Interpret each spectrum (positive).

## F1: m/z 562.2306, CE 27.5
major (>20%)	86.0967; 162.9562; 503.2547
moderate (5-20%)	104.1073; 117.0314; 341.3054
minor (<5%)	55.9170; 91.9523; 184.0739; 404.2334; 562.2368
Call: Fragments with one fitting formula: 104.1073 C5H14NO+, 86.0967 C5H12N+. Often a marker: 104.1073 (choline); isomers are possible. The spectrum may be mixed. RT = 3.9 min

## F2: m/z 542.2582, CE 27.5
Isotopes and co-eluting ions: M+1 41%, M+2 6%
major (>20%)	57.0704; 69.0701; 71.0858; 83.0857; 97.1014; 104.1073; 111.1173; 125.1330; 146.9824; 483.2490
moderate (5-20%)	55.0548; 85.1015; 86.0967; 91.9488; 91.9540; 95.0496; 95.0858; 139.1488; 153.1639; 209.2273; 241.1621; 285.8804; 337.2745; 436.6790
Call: Ranked ion formulas (unconfirmed): C26H40NO11+ 0.24. Fragments with one fitting formula: 153.1639 C11H21+, 139.1488 C10H19+, 125.1330 C9H17+, 111.1173 C8H15+, 104.1073 C5H14NO+, 97.1014 C7H13+, 95.0858 C7H11+, 86.0967 C5H12N+, 85.1015 C6H13+, 83.0857 C6H11+, 71.0858 C5H11+, 69.0701 C5H9+, 57.0704 C4H9+, 55.0548 C4H7+. Often a marker: 104.1073 (choline), 86.0967 (leucine or isoleucine immonium); isomers are possible. RT = 3.9 min

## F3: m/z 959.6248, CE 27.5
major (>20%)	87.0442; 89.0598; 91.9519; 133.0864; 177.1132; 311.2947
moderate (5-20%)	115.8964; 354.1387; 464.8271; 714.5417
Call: Fragments with one fitting formula: 89.0598 C4H9O2+, 87.0442 C4H7O2+. Often a marker: 89.0598 (polyethylene glycol unit); isomers are possible. RT = 4.0 min

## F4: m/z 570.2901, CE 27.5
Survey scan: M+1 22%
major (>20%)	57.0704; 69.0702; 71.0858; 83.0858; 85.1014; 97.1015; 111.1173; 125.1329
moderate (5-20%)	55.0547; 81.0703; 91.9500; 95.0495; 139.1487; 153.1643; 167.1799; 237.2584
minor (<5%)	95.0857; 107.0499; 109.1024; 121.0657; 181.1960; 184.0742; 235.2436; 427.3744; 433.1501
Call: Ranked ion formulas (unconfirmed): C28H44NO11+ 0.27. Fragments with one fitting formula: 167.1799 C12H23+, 153.1643 C11H21+, 139.1487 C10H19+, 125.1329 C9H17+, 111.1173 C8H15+, 97.1015 C7H13+, 85.1014 C6H13+, 83.0858 C6H11+, 81.0703 C6H9+, 71.0858 C5H11+, 69.0702 C5H9+, 57.0704 C4H9+, 55.0547 C4H7+. RT = 4.0 min

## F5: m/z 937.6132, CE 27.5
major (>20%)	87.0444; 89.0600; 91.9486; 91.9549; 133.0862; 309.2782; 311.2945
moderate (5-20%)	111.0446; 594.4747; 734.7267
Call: Fragments with one fitting formula: 89.0600 C4H9O2+, 87.0444 C4H7O2+. Often a marker: 89.0600 (polyethylene glycol unit); isomers are possible. RT = 4.0 min

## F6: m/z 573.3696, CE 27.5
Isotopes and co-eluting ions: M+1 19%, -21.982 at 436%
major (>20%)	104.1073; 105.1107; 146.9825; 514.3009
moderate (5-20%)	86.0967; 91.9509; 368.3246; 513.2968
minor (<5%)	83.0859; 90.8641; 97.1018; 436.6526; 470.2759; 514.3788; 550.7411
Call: [M+Na]+ of LPC 20:1, C28H56NO7P. The selected precursor is its M+1 isotope peak. Confidence 0.92. RT = 4.2 min

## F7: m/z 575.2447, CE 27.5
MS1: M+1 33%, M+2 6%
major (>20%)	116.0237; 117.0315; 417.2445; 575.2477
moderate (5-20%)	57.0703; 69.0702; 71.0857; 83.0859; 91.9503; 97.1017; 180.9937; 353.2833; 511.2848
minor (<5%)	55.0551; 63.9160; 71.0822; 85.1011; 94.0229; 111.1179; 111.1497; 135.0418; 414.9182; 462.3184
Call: Fragments with one fitting formula: 97.1017 C7H13+, 83.0859 C6H11+, 71.0857 C5H11+, 69.0702 C5H9+, 57.0703 C4H9+. RT = 4.2 min

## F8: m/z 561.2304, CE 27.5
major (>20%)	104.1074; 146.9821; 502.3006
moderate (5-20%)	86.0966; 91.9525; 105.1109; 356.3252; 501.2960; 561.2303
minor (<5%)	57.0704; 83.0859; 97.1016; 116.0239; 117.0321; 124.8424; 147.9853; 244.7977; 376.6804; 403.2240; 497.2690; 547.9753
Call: Fragments with one fitting formula: 104.1074 C5H14NO+, 86.0966 C5H12N+. Often a marker: 104.1074 (choline), 86.0966 (leucine or isoleucine immonium); isomers are possible. The spectrum may be mixed. RT = 4.3 min

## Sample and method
Species: Mus musculus
MS platform: Thermo Q Exactive Orbitrap
This injection: medium: control diet; material: blood plasma; treatment: vehicle; sample source: Plasma; chromatography: Reversed phase; Thermo Acclaim C30 (150 x 2.1mm,3um); diet: ctrl
Title: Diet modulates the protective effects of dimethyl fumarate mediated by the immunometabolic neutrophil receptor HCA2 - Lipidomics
